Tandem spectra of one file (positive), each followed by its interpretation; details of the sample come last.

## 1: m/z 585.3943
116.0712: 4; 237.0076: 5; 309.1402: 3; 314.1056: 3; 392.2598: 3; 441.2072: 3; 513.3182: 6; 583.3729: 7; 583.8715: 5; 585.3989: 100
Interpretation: Fragments with one fitting formula: 116.0712 C5H10NO2+. Elutes at 7.9 min.

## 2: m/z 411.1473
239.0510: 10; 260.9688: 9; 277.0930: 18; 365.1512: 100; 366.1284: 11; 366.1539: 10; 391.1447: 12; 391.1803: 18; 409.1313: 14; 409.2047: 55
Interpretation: Mass differences fit HF to 391.1447, CH3NO to 366.1284. Elutes at 2.3 min.

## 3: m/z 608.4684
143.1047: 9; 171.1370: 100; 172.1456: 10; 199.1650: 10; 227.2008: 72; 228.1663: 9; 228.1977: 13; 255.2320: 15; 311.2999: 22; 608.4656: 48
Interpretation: Tentatively CCCCCCCCCCCC(=O)OCCOCCOCCOCCOCCOCCOC(=O)CCCCCCC or a related isomer (C32H62O9, [M+NH4]+). This scan alone may not settle the call. Elutes at 8.3 min.
Structure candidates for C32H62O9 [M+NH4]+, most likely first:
0.67 CCCCCCCCCCCC(=O)OCCOCCOCCOCCOCCOCCOC(=O)CCCCCCC
0.03 CCCCCCCCCCCC(=O)OCCOCCOCCOCCOCCOCCOC(=O)C(CC)CCCC
0.30 something else

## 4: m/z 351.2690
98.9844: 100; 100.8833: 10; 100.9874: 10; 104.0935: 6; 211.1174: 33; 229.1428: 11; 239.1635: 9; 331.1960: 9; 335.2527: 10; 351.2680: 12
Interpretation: Likely formula C18H39O4P ([M+H]+, ion C18H40O4P+). Likely class: Organic phosphoric acids and derivatives. This scan alone may not settle the call. Elutes at 8.3 min.

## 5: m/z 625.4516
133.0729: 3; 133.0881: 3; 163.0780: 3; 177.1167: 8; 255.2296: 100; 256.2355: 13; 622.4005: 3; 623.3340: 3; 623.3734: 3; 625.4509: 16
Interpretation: Ion formula probably C32H65O11+. Another ion of the same compound would help confirm this. Elutes at 7.0 min.

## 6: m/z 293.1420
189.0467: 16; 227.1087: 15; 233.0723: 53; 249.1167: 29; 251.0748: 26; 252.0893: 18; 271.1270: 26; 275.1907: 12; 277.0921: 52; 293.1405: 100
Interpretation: No annotation. Elutes at 2.9 min.

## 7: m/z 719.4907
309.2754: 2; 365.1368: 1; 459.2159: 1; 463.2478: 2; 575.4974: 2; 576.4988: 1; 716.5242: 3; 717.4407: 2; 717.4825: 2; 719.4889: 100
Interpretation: Composition C36H72NaO12+; not identified further. Another ion of the same compound would help confirm this. Elutes at 7.6 min.

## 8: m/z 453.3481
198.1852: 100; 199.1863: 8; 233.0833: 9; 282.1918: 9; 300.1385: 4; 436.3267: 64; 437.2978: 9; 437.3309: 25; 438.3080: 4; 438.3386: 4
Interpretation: Mass differences fit NH3 to 436.3267. Ion formula probably C22H49N2O7+. Another ion of the same compound would help confirm this. Elutes at 4.7 min.

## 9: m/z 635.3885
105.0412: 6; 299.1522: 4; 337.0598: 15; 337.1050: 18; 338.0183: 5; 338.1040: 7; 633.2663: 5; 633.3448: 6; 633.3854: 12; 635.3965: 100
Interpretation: Unknown. Elutes at 5.7 min.

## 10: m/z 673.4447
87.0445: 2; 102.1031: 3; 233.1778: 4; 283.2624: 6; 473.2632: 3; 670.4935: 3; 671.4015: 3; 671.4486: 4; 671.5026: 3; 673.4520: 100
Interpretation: Ion formula probably C34H66NaO11+. Another ion of the same compound would help confirm this. Elutes at 7.8 min.

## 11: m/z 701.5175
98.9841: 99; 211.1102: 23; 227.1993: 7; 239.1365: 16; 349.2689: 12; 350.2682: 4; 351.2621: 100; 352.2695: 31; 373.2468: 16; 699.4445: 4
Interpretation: Ion formula probably C36H79O8P2+. Likely class: Organic phosphoric acids and derivatives. Elutes at 7.1 min.

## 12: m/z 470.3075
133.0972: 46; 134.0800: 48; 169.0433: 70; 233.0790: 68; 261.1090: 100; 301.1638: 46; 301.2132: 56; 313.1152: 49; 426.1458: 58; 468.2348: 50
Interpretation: Fragments with one fitting formula: 134.0800 C5H12NO3+. Elutes at 5.9 min.

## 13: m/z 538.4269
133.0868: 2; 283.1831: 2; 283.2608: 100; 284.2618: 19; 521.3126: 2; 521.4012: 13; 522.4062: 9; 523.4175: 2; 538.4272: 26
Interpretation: Mass differences fit NH3 to 521.4012. [M+NH4]+ of C28H56O8; probably CCCCCCCCCCCCCCCC(=O)OCCOCCOCCOCCOCCOCCO or a near isomer. Likely class: Fatty Acyls. Elutes at 7.6 min.
Structure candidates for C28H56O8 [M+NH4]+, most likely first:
0.71 CCCCCCCCCCCCCCCC(=O)OCCOCCOCCOCCOCCOCCO
0.29 something else

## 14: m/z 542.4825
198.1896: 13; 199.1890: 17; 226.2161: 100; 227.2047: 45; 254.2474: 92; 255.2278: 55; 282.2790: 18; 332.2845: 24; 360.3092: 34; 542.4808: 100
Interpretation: Likely formula C32H63NO5 ([M+H]+, ion C32H64NO5+). Elutes at 9.1 min.

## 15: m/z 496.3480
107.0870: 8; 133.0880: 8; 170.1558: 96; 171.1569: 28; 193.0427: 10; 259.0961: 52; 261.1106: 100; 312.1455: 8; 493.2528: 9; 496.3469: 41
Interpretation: Fragments with one fitting formula: 170.1558 C10H20NO+, 107.0870 C8H11+. Elutes at 4.2 min.

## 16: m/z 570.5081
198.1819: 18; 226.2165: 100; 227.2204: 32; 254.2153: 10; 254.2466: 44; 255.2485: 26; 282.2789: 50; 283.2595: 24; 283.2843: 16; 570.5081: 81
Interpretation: Ion formula probably C34H68NO5+. Elutes at 9.5 min.

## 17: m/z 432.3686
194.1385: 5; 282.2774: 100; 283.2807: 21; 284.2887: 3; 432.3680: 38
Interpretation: Fragment formulas: 282.2774 C18H36NO+, 194.1385 C8H20NO4+. Ion formula probably C24H50NO5+. Elutes at 6.7 min.
Structure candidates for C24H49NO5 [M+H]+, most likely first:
0.11 CCCCCCCCCCCCCCCC(=O)NCCOCCOCCOCCO
0.89 something else

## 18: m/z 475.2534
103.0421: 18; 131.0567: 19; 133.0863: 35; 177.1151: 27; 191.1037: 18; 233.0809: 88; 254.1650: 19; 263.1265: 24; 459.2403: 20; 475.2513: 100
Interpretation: Unassigned. Elutes at 3.8 min.

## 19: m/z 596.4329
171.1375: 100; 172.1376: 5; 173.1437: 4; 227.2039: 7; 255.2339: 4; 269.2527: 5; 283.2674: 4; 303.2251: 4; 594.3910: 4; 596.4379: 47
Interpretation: Likely formula C30H58O10 ([M+NH4]+, ion C30H62NO10+). This scan alone may not settle the call. Elutes at 7.3 min.
Structure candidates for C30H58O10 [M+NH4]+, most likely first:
0.47 CCCCCCCC(=O)OCCOCCOCCOCCOCCOCCOCCOC(=O)CCCCCCC
0.20 CCCCCCCCCC(=O)OCCOCCOCCOCCOCCOCCOCCOC(=O)CCCCC
0.04 CCCCCCCC(=O)OCCOCCOCCOCCOCCOCCOCCOC(=O)C(CC)CCCC
0.29 something else

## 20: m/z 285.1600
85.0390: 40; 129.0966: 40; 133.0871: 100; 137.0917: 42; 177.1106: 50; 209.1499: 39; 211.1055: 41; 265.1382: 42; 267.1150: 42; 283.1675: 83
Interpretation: Fragments with one fitting formula: 85.0390 C3H5N2O+. Elutes at 2.9 min.

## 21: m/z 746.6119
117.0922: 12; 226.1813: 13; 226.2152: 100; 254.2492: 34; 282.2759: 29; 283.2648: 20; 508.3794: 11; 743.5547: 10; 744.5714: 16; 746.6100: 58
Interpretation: A weak lead: HexCer 36:0;O3, C42H83NO9, [M+H]+. Elutes at 9.4 min.

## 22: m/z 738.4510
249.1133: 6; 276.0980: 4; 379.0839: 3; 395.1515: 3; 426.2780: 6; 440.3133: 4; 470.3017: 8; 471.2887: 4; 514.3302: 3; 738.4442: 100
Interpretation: Tentative formulas, best first: C36H69NO12P+ 0.21. Elutes at 2.7 min.

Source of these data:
Sample origin: Homo sapiens
Mass spectrometer: maXis
Treatment: decomposition of donor body outdoors
Extract: 80% methanol
Material: skin swab
Clinical group: deceased
Method: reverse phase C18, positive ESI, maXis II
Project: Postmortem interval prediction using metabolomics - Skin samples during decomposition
